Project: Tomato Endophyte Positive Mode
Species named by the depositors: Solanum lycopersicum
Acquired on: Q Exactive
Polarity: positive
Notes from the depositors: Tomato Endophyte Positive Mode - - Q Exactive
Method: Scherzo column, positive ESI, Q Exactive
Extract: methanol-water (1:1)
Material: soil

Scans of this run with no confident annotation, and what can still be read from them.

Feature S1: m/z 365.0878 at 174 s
	365.087 | 100 <precursor>
	203.034 | 70
	301.089 | 47 <C11H18NaO8+ (loss of CH4OS)>
	139.037 | 22 <C5H8NaO3+>
	203.052 | 18 <C6H12NaO6+ (loss of C6H10O3S)>
	185.042 | 14
	157.030 | 8
	170.057 | 6
	85.028 | 2
	141.034 | 1
C12H22NaO9S+; most likely C12H22O9S as [M+Na]+. No structure assigned. Class: Fatty Acyls.
Structure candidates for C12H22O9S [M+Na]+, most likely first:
- C[S+]([O-])CCCC(OC1OC(CO)C(O)C(O)C1O)C(=O)O (in silico), p=0.11
- something else, p=0.89

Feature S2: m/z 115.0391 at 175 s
	115.039 | 100 <precursor>
	87.044 | 50 <C4H7O2+ (loss of CO)>
	87.008 | 31 <C3H3O3+ (loss of C2H4)>
	97.028 | 15 <C5H5O2+ (loss of H2O)>
	85.029 | 6 <C4H5O2+ (loss of CH2O)>
	92.948 | 5
	88.969 | 5
	74.938 | 5
	70.066 | 4
	110.959 | 3
	90.948 | 3
	73.029 | 3 <C3H5O2+ (loss of C2H2O)>
	71.013 | 3 <C3H3O2+ (loss of C2H4O)>
	72.938 | 3
	108.959 | 2
	91.005 | 2
	106.979 | 2
	97.065 | 2
	73.938 | 1
	93.037 | 1
	91.948 | 1
C5H7O3+; most likely C5H6O3 as [M+H]+. No structure assigned.
Structure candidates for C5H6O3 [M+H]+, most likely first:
- 2,3-dihydro-1,4-dioxepin-5-one, O=C1C=COCCO1, p=0.10
- 2H-pyran-4,5-diol, OC1=CCOC=C1O, p=0.03
- something else, p=0.87

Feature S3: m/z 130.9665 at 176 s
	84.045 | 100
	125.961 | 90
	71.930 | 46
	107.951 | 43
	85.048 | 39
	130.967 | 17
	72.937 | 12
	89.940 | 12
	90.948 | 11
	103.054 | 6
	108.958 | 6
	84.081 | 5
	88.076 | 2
Likely iron adduct ion: FeC2H5NO2+.

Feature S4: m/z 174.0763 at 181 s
	128.071 | 100 <C6H10NO2+ (loss of CH2O2)>
	82.065 | 26 <C5H8N+ (loss of C2H4O4)>
	174.076 | 19 <precursor>
	100.076 | 3
C7H12NO4+; most likely C7H11NO4 as [M+H]+. No structure assigned. Class: Carboxylic acids and derivatives.

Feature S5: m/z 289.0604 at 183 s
	229.028 | 100 <C8H9N2O4S+ (loss of CH4N2O)>
	185.038 | 80 <C7H9N2O2S+ (loss of C2H4N2O3)>
	289.059 | 75 <precursor>
	113.017 | 70 <C4H5N2S+ (loss of C5H8N2O5)>
	157.007 | 69 <C5H5N2O2S+ (loss of C4H8N2O3)>
	138.996 | 57 <C5H3N2OS+ (loss of C4H10N2O4)>
	139.032 | 44 <C6H7N2S+ (loss of C3H6N2O5)>
	245.070 | 38 <C8H13N4O3S+ (loss of CO2)>
	228.044 | 37 <C8H10N3O3S+ (loss of CH3NO2)>
	140.069 | 34 <C5H8N4O+•>
	183.023 | 33 <C7H7N2O2S+ (loss of C2H6N2O3)>
	202.065 | 22 <C7H12N3O2S+ (loss of C2HNO3)>
	226.029 | 16 <C8H8N3O3S+ (loss of CH5NO2)>
	211.017 | 14 <C8H7N2O3S+ (loss of CH6N2O2)>
	97.064 | 13
	124.050 | 12 <C5H6N3O+ (loss of C4H7NO4S)>
	120.011 | 11 <C3H6NO2S+ (loss of C6H7N3O3)>
	272.032 | 9
	72.081 | 8 <C4H10N+>
	123.043 | 8
	182.987 | 7
	165.012 | 6 <C7H5N2OS+ (loss of C2H8N2O4)>
	81.045 | 6 <C4H5N2+>
	182.038 | 5 <C7H8N3OS+ (loss of C2H5NO4)>
	112.022 | 5 <C5H6NS+ (loss of C4H7N3O5)>
	88.039 | 5 <C3H6NO2+>
	122.027 | 4 <C3H8NO2S+ (loss of C6H5N3O3)>
	137.017 | 3
	93.045 | 3
	271.043 | 3
	74.006 | 2
	116.986 | 2
	217.056 | 2
C9H13N4O5S+; most likely C9H12N4O5S as [M+H]+. No structure assigned.

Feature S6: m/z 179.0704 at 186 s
	147.044 | 100 <C9H7O2+ (loss of CH4O)>
	119.049 | 77 <C8H7O+ (loss of C2H4O2)>
	91.054 | 23 <C7H7+ (loss of C3H4O3)>
	179.070 | 20 <precursor>
	76.022 | 10
	120.053 | 7
	137.060 | 6 <C8H9O2+ (loss of C2H2O)>
	151.076 | 3
	92.058 | 3
	116.017 | 3
	161.060 | 2
Tentatively Methyl 4-hydroxycinnamate, COC(=O)C=Cc1ccc(O)cc1 or a related isomer (C10H10O3, [M+H]+).
Structure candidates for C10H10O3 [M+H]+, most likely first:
- Methyl 4-hydroxycinnamate, COC(=O)C=Cc1ccc(O)cc1, p=0.33
- something else, p=0.67

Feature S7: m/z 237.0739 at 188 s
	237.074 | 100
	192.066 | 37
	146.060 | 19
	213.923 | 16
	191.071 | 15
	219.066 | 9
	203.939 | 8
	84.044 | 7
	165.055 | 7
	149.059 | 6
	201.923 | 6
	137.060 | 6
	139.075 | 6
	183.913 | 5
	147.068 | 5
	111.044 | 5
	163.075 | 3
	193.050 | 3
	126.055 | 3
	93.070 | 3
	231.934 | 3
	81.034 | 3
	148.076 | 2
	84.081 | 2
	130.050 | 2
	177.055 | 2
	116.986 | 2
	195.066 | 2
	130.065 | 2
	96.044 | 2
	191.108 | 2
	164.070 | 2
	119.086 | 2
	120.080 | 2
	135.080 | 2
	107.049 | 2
Low-mass fragments fit 135.080 C9H11O+, 130.065 C9H8N+, 130.050 C5H8NO3+, 111.044 C6H7O2+, 107.049 C7H7O+, 96.044 C5H6NO+, 93.070 C7H9+, 84.081 C5H10N+, 84.044 C4H6NO+, 81.034 C5H5O+. No confident formula. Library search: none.

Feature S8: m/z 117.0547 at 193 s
	71.050 | 100 <C4H7O+ (loss of CH2O2)>
	99.044 | 80 <C5H7O2+ (loss of H2O)>
	73.029 | 50 <C3H5O2+ (loss of C2H4O)>
	117.055 | 49 <precursor>
	81.034 | 16 <C5H5O+ (loss of 2 H2O)>
	90.948 | 9
	98.976 | 9
	72.937 | 8
	94.944 | 7
	71.013 | 7 <C3H3O2+ (loss of C2H6O)>
	115.055 | 6
	76.933 | 6
	108.958 | 5
	97.008 | 5
	87.044 | 5 <C4H7O2+ (loss of CH2O)>
	98.984 | 5
	111.957 | 4
	91.054 | 4
	75.936 | 4
	93.037 | 4
	112.954 | 4
	71.930 | 3
	94.036 | 2
	107.053 | 2
C5H9O3+; most likely C5H8O3 as [M+H]+. No structure assigned.

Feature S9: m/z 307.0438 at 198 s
	84.081 | 100 <C5H10N+>
	70.066 | 88 <C4H8N+>
	175.002 | 71 <C5H4KN4O+ (loss of C5H8O4)>
	307.043 | 67 <precursor>
	243.171 | 65
	215.139 | 51
	279.075 | 50
	84.045 | 30 <C4H6NO+>
	116.986 | 28 <C4H2KN2+ (loss of C6H10N2O5)>
	174.038 | 27 <C4H6N4O4+•>
	97.029 | 27 <C5H5O2+>
	95.086 | 25 <C7H11+>
	81.070 | 25 <C6H9+>
	134.997 | 25 <C4H4KN2O+ (loss of C6H8N2O4)>
	98.975 | 24
	158.060 | 23
	146.997 | 21
	71.069 | 20
	130.065 | 18 <C9H8N+ (loss of CH4KN3O5)>
	157.077 | 17 <C10H9N2+ (loss of H3KN2O5)>
	162.992 | 15
	189.008 | 15
	219.018 | 13
	141.139 | 13
	297.085 | 13
	158.997 | 12
	177.008 | 8
	175.042 | 8
	169.134 | 8
	161.013 | 8
	170.997 | 7
	237.028 | 7 <C8H10KN2O4+ (loss of C2H2N2O)>
	128.986 | 7
	115.039 | 7 <C5H7O3+ (loss of C5H5KN4O2)>
	109.101 | 7
	144.981 | 6
Best ion formula, uncertain: C10H12KN4O5+. This ion alone may not settle the call.

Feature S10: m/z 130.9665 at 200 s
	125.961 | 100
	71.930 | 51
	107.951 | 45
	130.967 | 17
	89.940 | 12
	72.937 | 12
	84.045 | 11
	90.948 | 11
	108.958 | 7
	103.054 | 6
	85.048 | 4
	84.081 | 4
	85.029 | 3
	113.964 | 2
Reads as inorganic or metal-containing ion.

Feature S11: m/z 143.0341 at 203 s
	143.034 | 100 <precursor>
	111.008 | 31 <C5H3O3+ (loss of CH4O)>
	125.023 | 12 <C6H5O3+ (loss of H2O)>
	97.029 | 6 <C5H5O2+ (loss of CH2O2)>
	116.972 | 5
	120.024 | 5
	97.008 | 3
	83.013 | 3 <C4H3O2+ (loss of C2H4O2)>
	119.019 | 3
	97.065 | 3
	118.968 | 3
	86.097 | 2
	125.060 | 2
	84.960 | 2
	126.037 | 2
	117.980 | 2
	85.029 | 2 <C4H5O2+ (loss of C2H2O2)>
	120.008 | 1
	113.030 | 1
	115.039 | 1 <C5H7O3+ (loss of CO)>
	128.951 | 1
	120.981 | 1
	84.081 | 1
	79.054 | 1
	83.049 | 1
	72.937 | 1
	90.948 | 1
	98.060 | 1
	108.958 | 1
	79.018 | 1
C6H7O4+; most likely C6H6O4 as [M+H]+. No structure assigned.

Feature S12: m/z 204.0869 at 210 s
	147.044 | 100
	84.045 | 80 <C4H6NO+ (loss of C4H8O4)>
	126.055 | 58 <C6H8NO2+ (loss of C2H6O3)>
	114.055 | 56 <C5H8NO2+ (loss of C3H6O3)>
	204.087 | 55 <precursor>
	97.029 | 37 <C5H5O2+ (loss of C3H9NO3)>
	96.044 | 32 <C5H6NO+ (loss of C3H8O4)>
	85.029 | 25 <C4H5O2+ (loss of C4H9NO3)>
	168.066 | 19 <C8H10NO3+ (loss of 2 H2O)>
	138.055 | 19 <C7H8NO2+ (loss of CH6O3)>
	186.077 | 15 <C8H12NO4+ (loss of H2O)>
	110.060 | 11 <C6H8NO+ (loss of C2H6O4)>
	103.039 | 10 <C4H7O3+ (loss of C4H7NO2)>
	144.066 | 9 <C6H10NO3+ (loss of C2H4O2)>
	98.060 | 9 <C5H8NO+ (loss of C3H6O4)>
	127.039 | 9 <C6H7O3+ (loss of C2H7NO2)>
	181.011 | 8
	156.066 | 7 <C7H10NO3+ (loss of CH4O2)>
	109.029 | 6 <C6H5O2+ (loss of C2H9NO3)>
	145.050 | 5 <C6H9O4+ (loss of C2H5NO)>
	119.049 | 5
	99.044 | 5 <C5H7O2+ (loss of C3H7NO3)>
	72.045 | 4 <C3H6NO+ (loss of C5H8O4)>
	132.102 | 4 <C6H14NO2+ (loss of C2O3)>
	140.071 | 4 <C7H10NO2+ (loss of CH2O2 + H2O)>
	86.097 | 4
	81.034 | 3
	130.065 | 2
	133.106 | 2
	122.060 | 2
	158.081 | 2
The ion is C8H14NO5+. Class: Organooxygen compounds.

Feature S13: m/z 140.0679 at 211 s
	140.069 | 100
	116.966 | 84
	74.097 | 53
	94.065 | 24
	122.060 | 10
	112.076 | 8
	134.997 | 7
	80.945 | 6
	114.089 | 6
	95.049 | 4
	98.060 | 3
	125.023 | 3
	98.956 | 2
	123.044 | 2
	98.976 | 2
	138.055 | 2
Reads as inorganic or metal-containing ion. A better scan would help confirm this.

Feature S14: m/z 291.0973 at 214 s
	159.028 | 100
	159.092 | 88 <C10H11N2+ (loss of C4H4O5)>
	130.065 | 80 <C9H8N+ (loss of C5H7NO5)>
	245.092 | 76 <C13H13N2O3+ (loss of CH2O2)>
	227.082 | 53 <C13H11N2O2+ (loss of CH2O2 + H2O)>
	188.071 | 44 <C11H10NO2+ (loss of C3H5NO3)>
	185.071 | 41 <C11H9N2O+ (loss of C3H6O4)>
	170.060 | 32 <C11H8NO+ (loss of C3H7NO4)>
	132.081 | 22 <C9H10N+ (loss of C5H5NO5)>
	184.076 | 18 <C12H10NO+ (loss of C2H5NO4)>
	146.060 | 17 <C9H8NO+ (loss of C5H7NO4)>
	201.102 | 17 <C12H13N2O+ (loss of C2H2O4)>
	200.071 | 11 <C12H10NO2+ (loss of C2H5NO3)>
	160.076 | 8 <C10H10NO+ (loss of C4H5NO4)>
	118.065 | 8 <C8H8N+ (loss of C6H7NO5)>
	273.087 | 7 <C14H13N2O4+ (loss of H2O)>
	187.087 | 5 <C11H11N2O+ (loss of C3H4O4)>
	183.092 | 5 <C12H11N2+ (loss of C2H4O5)>
	142.065 | 5 <C10H8N+ (loss of C4H7NO5)>
	144.081 | 4 <C10H10N+ (loss of C4H5NO5)>
	157.077 | 4
	231.077 | 4
	174.040 | 3
	156.081 | 3
	255.076 | 3
	158.084 | 3
	199.087 | 3
	84.044 | 2
	229.097 | 2
	181.077 | 2
	291.096 | 2 <precursor>
	169.076 | 2
	156.029 | 2
	158.060 | 2
	162.076 | 2
Best ion formula, uncertain: C14H15N2O5+. A better scan would help confirm this.

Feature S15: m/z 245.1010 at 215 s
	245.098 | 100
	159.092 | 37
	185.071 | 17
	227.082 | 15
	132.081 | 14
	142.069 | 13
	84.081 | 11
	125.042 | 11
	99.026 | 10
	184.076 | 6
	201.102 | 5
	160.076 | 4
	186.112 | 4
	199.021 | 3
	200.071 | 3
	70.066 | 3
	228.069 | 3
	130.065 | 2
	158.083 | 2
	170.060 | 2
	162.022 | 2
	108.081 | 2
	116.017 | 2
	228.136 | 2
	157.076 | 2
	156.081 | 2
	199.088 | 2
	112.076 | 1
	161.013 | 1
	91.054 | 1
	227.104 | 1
Low-mass fragments fit 108.081 C7H10N+, 84.081 C5H10N+, 70.066 C4H8N+. No confident formula. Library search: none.

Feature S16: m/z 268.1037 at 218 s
	136.062 | 100 <C5H6N5+ (loss of C5H8O4)>
	152.057 | 14 <C5H6N5O+ (loss of C5H8O3)>
	268.102 | 11 <precursor>
	233.066 | 2
C10H14N5O4+; most likely C10H13N5O4 as [M+H]+. No structure assigned.
Structure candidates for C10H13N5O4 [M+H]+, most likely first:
- Adenosine, Nc1ncnc2c1ncn2C1OC(CO)C(O)C1O, p=0.21
- 2-(hydroxymethyl)-5-(2-imino-1H-purin-9-yl)oxolane-3,4-diol, N=c1nc2c(c[nH]1)ncn2C1OC(CO)C(O)C1O, p=0.05
- 2-(6-aminopurin-9-yl)-5-methoxyoxolane-3,4-diol, COC1OC(n2cnc3c(N)ncnc32)C(O)C1O, p=0.05
- something else, p=0.69
